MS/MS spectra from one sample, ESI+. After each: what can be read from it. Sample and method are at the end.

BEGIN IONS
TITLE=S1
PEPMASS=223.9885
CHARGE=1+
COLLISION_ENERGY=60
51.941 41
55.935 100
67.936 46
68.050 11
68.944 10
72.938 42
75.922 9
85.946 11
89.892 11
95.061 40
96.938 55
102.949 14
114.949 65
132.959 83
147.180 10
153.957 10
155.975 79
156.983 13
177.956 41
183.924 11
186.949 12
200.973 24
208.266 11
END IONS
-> Likely inorganic or metal-containing ion. Estimated probability 0.80. Retention time: 125 s.

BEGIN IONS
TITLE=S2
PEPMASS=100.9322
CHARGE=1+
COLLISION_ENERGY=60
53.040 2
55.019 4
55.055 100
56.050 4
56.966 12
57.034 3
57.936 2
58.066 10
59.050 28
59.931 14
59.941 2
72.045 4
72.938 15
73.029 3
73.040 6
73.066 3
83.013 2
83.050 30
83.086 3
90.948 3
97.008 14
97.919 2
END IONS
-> Neutral losses: CO to 72.938. No confident formula. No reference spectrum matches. Retention time: 140 s.

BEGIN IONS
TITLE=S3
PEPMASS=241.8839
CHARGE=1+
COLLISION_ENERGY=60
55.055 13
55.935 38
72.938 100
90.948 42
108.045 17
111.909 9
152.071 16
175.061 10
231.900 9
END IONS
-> No confident formula. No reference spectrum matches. Retention time: 125 s.

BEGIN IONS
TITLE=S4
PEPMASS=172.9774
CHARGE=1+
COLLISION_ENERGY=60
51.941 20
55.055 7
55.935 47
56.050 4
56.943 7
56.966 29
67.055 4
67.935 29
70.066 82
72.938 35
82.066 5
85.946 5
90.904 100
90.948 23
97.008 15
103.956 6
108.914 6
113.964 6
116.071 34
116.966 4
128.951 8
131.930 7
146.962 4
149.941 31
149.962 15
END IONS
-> Likely inorganic or metal-containing ion. Estimated probability 0.80. The spectrum may be mixed. Retention time: 138 s.

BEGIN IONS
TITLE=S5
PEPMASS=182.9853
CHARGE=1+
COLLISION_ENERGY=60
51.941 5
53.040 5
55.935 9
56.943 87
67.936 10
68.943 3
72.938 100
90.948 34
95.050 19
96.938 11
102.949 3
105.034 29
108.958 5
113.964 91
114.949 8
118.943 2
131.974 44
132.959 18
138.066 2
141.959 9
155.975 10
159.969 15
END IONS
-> Likely inorganic or metal-containing ion. Estimated probability 0.80. Retention time: 138 s.

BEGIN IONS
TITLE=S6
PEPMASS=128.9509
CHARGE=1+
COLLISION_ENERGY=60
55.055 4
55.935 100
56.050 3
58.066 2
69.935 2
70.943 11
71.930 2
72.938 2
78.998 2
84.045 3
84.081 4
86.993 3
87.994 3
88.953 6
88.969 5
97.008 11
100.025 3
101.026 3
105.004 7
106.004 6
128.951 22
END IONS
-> Likely inorganic or metal-containing ion. Estimated probability 0.80. Retention time: 138 s.

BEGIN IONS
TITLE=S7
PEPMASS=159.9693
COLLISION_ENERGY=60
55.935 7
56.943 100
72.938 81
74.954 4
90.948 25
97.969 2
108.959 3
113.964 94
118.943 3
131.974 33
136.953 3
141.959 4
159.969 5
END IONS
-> Likely inorganic or metal-containing ion. Estimated probability 0.80. Retention time: 134 s.

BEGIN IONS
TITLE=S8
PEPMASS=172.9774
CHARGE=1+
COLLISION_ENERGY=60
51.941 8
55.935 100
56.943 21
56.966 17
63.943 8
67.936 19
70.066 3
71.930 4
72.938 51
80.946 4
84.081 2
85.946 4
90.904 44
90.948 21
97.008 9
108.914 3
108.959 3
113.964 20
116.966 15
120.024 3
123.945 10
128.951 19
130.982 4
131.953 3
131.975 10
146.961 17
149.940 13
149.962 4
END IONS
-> Likely inorganic or metal-containing ion. Estimated probability 0.80. Retention time: 125 s.

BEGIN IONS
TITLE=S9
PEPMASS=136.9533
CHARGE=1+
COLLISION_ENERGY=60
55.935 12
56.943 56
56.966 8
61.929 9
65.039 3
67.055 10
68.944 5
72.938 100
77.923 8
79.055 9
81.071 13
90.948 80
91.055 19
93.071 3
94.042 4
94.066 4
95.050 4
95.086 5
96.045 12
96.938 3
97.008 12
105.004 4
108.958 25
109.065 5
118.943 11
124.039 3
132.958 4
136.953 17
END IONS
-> Likely inorganic or metal-containing ion. Estimated probability 0.80. Retention time: 123 s.

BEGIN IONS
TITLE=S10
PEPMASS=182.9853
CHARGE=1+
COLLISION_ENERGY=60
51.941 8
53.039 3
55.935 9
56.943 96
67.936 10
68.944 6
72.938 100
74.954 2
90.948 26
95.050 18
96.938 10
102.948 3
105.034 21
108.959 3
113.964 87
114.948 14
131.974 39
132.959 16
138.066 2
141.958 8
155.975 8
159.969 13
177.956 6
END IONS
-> Likely inorganic or metal-containing ion. Estimated probability 0.80. Retention time: 127 s.

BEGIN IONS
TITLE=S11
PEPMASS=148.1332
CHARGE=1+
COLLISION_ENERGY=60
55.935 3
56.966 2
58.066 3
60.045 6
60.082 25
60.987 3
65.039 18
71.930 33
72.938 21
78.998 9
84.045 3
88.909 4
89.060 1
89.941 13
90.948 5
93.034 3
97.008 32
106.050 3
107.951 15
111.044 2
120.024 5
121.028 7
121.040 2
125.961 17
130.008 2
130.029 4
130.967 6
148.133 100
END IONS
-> Composition C7H18NO2+; not identified further. A better scan would help confirm this. Retention time: 129 s.

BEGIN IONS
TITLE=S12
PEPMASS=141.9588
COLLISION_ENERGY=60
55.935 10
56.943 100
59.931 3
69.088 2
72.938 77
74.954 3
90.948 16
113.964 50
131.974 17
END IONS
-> Likely inorganic or metal-containing ion. Estimated probability 0.80. Retention time: 134 s.

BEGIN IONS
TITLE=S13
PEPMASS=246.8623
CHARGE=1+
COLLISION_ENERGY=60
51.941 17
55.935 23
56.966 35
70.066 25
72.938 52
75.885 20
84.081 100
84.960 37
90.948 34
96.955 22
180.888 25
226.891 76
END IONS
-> Likely inorganic or metal-containing ion. Estimated probability 0.80. Retention time: 123 s.

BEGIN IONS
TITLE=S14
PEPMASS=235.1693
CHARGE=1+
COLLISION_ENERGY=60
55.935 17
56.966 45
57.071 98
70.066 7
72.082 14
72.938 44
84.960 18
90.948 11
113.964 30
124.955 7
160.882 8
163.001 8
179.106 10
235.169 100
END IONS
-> Best ion formula, uncertain: C15H23O2+. The call may need more than this one scan. Retention time: 132 s.

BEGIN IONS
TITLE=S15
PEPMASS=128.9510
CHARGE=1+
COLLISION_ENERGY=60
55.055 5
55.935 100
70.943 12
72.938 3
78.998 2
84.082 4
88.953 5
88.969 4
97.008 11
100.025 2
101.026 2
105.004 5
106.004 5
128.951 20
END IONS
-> Probably not a sample metabolite as such: iron adduct ion, FeC2H3NO2+. Estimated probability 0.97. Retention time: 127 s.

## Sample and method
Organism or sample type: Rattus norvegicus
MS platform: Thermo Q Exactive Orbitrap
Treatment: Rhododendron molle extract
Material: feces
Health: CCl4-induced liver fibrosis
Dose: 0.07875 g/kg body weight
Time: 2 weeks
Sample metadata: sample source: RM
Data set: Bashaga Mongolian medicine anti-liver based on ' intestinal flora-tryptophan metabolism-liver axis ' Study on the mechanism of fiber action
